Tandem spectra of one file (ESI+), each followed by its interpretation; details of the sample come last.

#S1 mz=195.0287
faint, 0-5%: 121.065 126.972. moderate, 5-20%: 65.039 [C5H5+ (loss of C4H2O5)] 89.060 93.033 [C6H5O+ (loss of C3H2O4)] 109.028 [C6H5O2+ (loss of C3H2O3)] 111.044 [C6H7O2+ (loss of C3O3)] 113.940 121.028 [C7H5O2+ (loss of C2H2O3)] 135.044 137.023 [C7H5O3+ (loss of C2H2O2)] 155.034 163.039 177.091 177.163 195.029 [precursor]. intense, 20-100%: 81.033 [C5H5O+ (loss of C4H2O4)] 163.075 167.034 [C8H7O4+ (loss of CO)].
ID: Ion C9H7O5+, likely [M+H]+ of C9H6O5; structure open. Estimated probability 0.82. Observed at 4.7 min.

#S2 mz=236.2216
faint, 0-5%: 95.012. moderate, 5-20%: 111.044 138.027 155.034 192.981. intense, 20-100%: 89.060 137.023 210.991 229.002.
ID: Ion formula probably C12H30NO3+. Another ion of the same compound would help confirm this. Some main peaks are unassigned, so the spectrum may be mixed. Observed at 4.7 min.

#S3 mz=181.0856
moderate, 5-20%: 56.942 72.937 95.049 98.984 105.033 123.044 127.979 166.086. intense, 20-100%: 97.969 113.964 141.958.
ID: Ion formula C10H13O3+; adduct and structure open. Some main peaks are unassigned, so the spectrum may be mixed. Observed at 4.7 min.

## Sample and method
Organisms in the study include: Aspergillaceae sp., Meruliaceae sp.
MS platform: Q Exactive Plus
Run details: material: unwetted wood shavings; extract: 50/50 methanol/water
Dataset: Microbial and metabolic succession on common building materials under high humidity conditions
